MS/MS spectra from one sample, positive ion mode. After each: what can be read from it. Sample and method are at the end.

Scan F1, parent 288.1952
big peaks (>30%): 288.1954 [C18H26NO2+ (precursor)] | mid-size peaks (10-30%): 175.0623 [C10H9NO2+•] | small peaks (<10%): 95.0527 95.0850 [C7H11+] 121.1039 125.0721 140.0769 146.0598 [C9H8NO+] 147.0666 159.0676 [C10H9NO+•] 161.0330 162.0566 165.1302 176.0641 177.0691 177.1669 179.1021 184.1219 186.0566 188.0705 [C11H10NO2+] 189.0743 195.0940 210.0796 211.0784 216.1055 269.1724 271.1914 286.1779
ID: Composition C18H26NO2+; not identified further. Likely class: Quinolines and derivatives. This scan alone may not settle the call. Confidence 0.98. RT 627 s.

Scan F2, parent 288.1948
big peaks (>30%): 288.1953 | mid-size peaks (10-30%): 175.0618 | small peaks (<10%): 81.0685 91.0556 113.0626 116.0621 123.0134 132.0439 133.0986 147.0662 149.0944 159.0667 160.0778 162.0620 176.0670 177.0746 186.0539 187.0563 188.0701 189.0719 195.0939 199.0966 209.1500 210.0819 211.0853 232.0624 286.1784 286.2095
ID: Composition C18H26NO2+; not identified further. This scan alone may not settle the call. RT 609 s.

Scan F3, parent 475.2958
big peaks (>30%): 251.0468 [C12H12O4P+] 307.1086 [C16H20O4P+] 363.1713 [C20H28O4P+] | mid-size peaks (10-30%): 252.0493 308.1119 364.1759 419.2333 [C24H36O4P+ (loss of C4H8)] | small peaks (<10%): 147.1216 166.0875 175.0159 [C6H8O4P+] 473.3456
ID: Ion C28H44O4P+, likely [M+H]+ of C28H43O4P; structure open. Likely class: Organic phosphoric acids and derivatives. Confidence 0.88. RT 624 s.
Chance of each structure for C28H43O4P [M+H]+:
- bis(2,4-ditert-butylphenyl) hydrogen phosphate, CC(C)(C)c1ccc(OP(=O)(O)Oc2ccc(C(C)(C)C)cc2C(C)(C)C)c(C(C)(C)C)c1, p=0.30
- bis(2,6-ditert-butylphenyl) hydrogen phosphate, CC(C)(C)c1cccc(C(C)(C)C)c1OP(=O)(O)Oc1c(C(C)(C)C)cccc1C(C)(C)C, p=0.07
- CC(C)(C)CC(C)(C)c1ccc(OP(=O)(O)Oc2ccc(C(C)(C)CC(C)(C)C)cc2)cc1, p=0.04
- bis(3,5-ditert-butylphenyl) hydrogen phosphate, CC(C)(C)c1cc(OP(=O)(O)Oc2cc(C(C)(C)C)cc(C(C)(C)C)c2)cc(C(C)(C)C)c1, p=0.03
- not listed, p=0.56

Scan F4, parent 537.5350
big peaks (>30%): 282.2787 [C18H36NO+] | mid-size peaks (10-30%): 281.2957 [C18H37N2+] 283.2827 299.3056 [C18H39N2O+] | small peaks (<10%): 300.3124 497.2791 537.5337 [C34H69N2O2+ (precursor)]
ID: [M+H]+ of C34H68N2O2; a weak lead is N-[2-(hexadecanoylamino)ethyl]hexadecanamide, CCCCCCCCCCCCCCCC(=O)NCCNC(=O)CCCCCCCCCCCCCCC or something close to it. Likely class: Fatty Acyls. This scan alone may not settle the call. Confidence 0.60. RT 641 s.
Chance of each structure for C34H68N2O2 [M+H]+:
- N-[2-(hexadecanoylamino)ethyl]hexadecanamide, CCCCCCCCCCCCCCCC(=O)NCCNC(=O)CCCCCCCCCCCCCCC, p=0.60
- not listed, p=0.40

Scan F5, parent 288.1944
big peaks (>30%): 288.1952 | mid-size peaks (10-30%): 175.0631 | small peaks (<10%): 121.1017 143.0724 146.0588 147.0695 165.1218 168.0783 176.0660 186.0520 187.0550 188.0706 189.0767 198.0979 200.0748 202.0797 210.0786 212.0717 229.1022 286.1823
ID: Composition C18H26NO2+; not identified further. This scan alone may not settle the call. RT 649 s.

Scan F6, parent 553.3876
big peaks (>30%): 313.1797 [C15H30NaO3S+] 553.3887 [C30H58NaO5S+ (precursor)] | mid-size peaks (10-30%): 314.1824 | small peaks (<10%): 551.6313
ID: Ion C30H58NaO5S+, likely [M+Na]+ of C30H58O5S; structure open. Confidence 0.70. RT 644 s.
Chance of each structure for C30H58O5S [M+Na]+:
- Didodecyl 3,3'-sulphinylbispropionate, CCCCCCCCCCCCOC(=O)CC[S+]([O-])CCC(=O)OCCCCCCCCCCCC, p=0.37
- not listed, p=0.63

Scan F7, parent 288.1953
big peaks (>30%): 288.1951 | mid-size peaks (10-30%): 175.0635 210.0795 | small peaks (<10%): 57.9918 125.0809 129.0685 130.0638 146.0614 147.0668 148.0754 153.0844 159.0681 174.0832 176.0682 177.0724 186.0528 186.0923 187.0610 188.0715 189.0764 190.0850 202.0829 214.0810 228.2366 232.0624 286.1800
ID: Composition C18H26NO2+; not identified further. RT 611 s.

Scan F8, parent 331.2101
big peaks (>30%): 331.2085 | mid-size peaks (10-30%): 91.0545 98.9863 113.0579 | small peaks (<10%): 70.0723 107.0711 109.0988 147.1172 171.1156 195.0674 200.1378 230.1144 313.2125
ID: By mass alone: 147.1172 C11H15+, 91.0545 C7H7+. No confident formula. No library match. RT 628 s.

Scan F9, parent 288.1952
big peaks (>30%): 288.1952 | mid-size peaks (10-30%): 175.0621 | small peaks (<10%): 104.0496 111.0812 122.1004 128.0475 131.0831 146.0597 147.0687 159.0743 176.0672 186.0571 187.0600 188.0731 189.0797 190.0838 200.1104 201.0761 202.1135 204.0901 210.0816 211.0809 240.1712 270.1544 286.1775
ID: Composition C18H26NO2+; not identified further. This scan alone may not settle the call. RT 629 s.

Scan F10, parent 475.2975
big peaks (>30%): 251.0473 [C12H12O4P+] 307.1093 [C16H20O4P+] 363.1739 364.1785 | mid-size peaks (10-30%): 252.0507 308.1133 | small peaks (<10%): 147.1184 365.1826 419.2366
ID: Ion C28H44O4P+, likely [M+H]+ of C28H43O4P; structure open. This scan alone may not settle the call. Confidence 0.70. RT 621 s.
Chance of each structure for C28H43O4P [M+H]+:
- CC(C)(C)CC(C)(C)c1ccc(OP(=O)(O)Oc2ccc(C(C)(C)CC(C)(C)C)cc2)cc1, p=0.25
- bis(2,4-ditert-butylphenyl) hydrogen phosphate, CC(C)(C)c1ccc(OP(=O)(O)Oc2ccc(C(C)(C)C)cc2C(C)(C)C)c(C(C)(C)C)c1, p=0.04
- bis(4-octylphenyl) hydrogen phosphate, CCCCCCCCc1ccc(OP(=O)(O)Oc2ccc(CCCCCCCC)cc2)cc1, p=0.03
- CC(C)C(c1ccc(OP(=O)(O)Oc2ccc(C(C(C)C)C(C)(C)C)cc2)cc1)C(C)(C)C, p=0.03
- not listed, p=0.65

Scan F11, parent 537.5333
big peaks (>30%): 282.2794 [C18H36NO+] 299.3056 [C18H39N2O+] | mid-size peaks (10-30%): 281.2960 [C18H37N2+] 283.2831 | small peaks (<10%): 254.2460 300.3091 537.5342 [C34H69N2O2+ (precursor)]
ID: Ion C34H69N2O2+, likely [M+H]+ of C34H68N2O2; structure open. This scan alone may not settle the call. Confidence 0.88. RT 644 s.
Chance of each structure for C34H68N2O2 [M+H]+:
- N-[2-(hexadecanoylamino)ethyl]hexadecanamide, CCCCCCCCCCCCCCCC(=O)NCCNC(=O)CCCCCCCCCCCCCCC, p=0.41
- not listed, p=0.59

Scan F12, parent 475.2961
big peaks (>30%): 251.0479 307.1083 [C16H20O4P+] 363.1728 [C20H28O4P+] | mid-size peaks (10-30%): 308.1121 364.1777 419.2307 473.3541 | small peaks (<10%): 97.0708 325.1602 365.1822 419.1966 475.2999 [C28H44O4P+ (precursor)]
ID: Ion C28H44O4P+, likely [M+H]+ of C28H43O4P; structure open. Likely class: Organic phosphoric acids and derivatives. Confidence 0.88. RT 639 s.
Chance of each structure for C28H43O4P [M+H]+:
- bis(2,4-ditert-butylphenyl) hydrogen phosphate, CC(C)(C)c1ccc(OP(=O)(O)Oc2ccc(C(C)(C)C)cc2C(C)(C)C)c(C(C)(C)C)c1, p=0.30
- bis(2,6-ditert-butylphenyl) hydrogen phosphate, CC(C)(C)c1cccc(C(C)(C)C)c1OP(=O)(O)Oc1c(C(C)(C)C)cccc1C(C)(C)C, p=0.07
- CC(C)(C)CC(C)(C)c1ccc(OP(=O)(O)Oc2ccc(C(C)(C)CC(C)(C)C)cc2)cc1, p=0.04
- bis(3,5-ditert-butylphenyl) hydrogen phosphate, CC(C)(C)c1cc(OP(=O)(O)Oc2cc(C(C)(C)C)cc(C(C)(C)C)c2)cc(C(C)(C)C)c1, p=0.03
- not listed, p=0.56

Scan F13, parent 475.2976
big peaks (>30%): 251.0471 [C12H12O4P+] 307.1097 [C16H20O4P+] 363.1726 [C20H28O4P+] | mid-size peaks (10-30%): 364.1764 | small peaks (<10%): 252.0499 308.1120 419.2348 [C24H36O4P+ (loss of C4H8)]
ID: Ion C28H44O4P+, likely [M+H]+ of C28H43O4P; structure open. Likely class: Organic phosphoric acids and derivatives. Confidence 0.89. RT 622 s.
Chance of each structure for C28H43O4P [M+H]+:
- bis(2,4-ditert-butylphenyl) hydrogen phosphate, CC(C)(C)c1ccc(OP(=O)(O)Oc2ccc(C(C)(C)C)cc2C(C)(C)C)c(C(C)(C)C)c1, p=0.30
- bis(2,6-ditert-butylphenyl) hydrogen phosphate, CC(C)(C)c1cccc(C(C)(C)C)c1OP(=O)(O)Oc1c(C(C)(C)C)cccc1C(C)(C)C, p=0.07
- CC(C)(C)CC(C)(C)c1ccc(OP(=O)(O)Oc2ccc(C(C)(C)CC(C)(C)C)cc2)cc1, p=0.04
- bis(3,5-ditert-butylphenyl) hydrogen phosphate, CC(C)(C)c1cc(OP(=O)(O)Oc2cc(C(C)(C)C)cc(C(C)(C)C)c2)cc(C(C)(C)C)c1, p=0.03
- not listed, p=0.56

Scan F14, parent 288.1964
big peaks (>30%): 288.1959 [C18H26NO2+ (precursor)] | mid-size peaks (10-30%): 175.0634 [C10H9NO2+•] | small peaks (<10%): 105.0314 147.0685 156.0797 [C11H10N+] 159.0616 162.0557 [C9H8NO2+] 174.0606 176.0655 187.0616 188.0695 [C11H10NO2+] 195.0942 202.0872 205.0835 286.1833
ID: Composition C18H26NO2+; not identified further. Likely class: Quinolines and derivatives. This scan alone may not settle the call. Confidence 0.97. RT 630 s.

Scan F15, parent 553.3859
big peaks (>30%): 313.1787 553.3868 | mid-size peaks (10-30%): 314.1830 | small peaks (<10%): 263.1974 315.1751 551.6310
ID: Tentative composition C30H58NaO5S+. Another ion of the same compound would help confirm this. RT 647 s.

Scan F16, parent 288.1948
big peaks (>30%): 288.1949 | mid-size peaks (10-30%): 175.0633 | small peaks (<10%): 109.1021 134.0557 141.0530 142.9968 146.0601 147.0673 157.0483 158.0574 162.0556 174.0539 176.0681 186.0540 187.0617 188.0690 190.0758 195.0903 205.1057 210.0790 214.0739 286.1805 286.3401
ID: Composition C18H26NO2+; not identified further. RT 651 s.

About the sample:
Species: Pseudomonas aeruginosa
Instrument: impact
Sample metadata: setting: static 24-well plate, 37 C; medium: LB; strain: PAO1; time: 72 h
Project: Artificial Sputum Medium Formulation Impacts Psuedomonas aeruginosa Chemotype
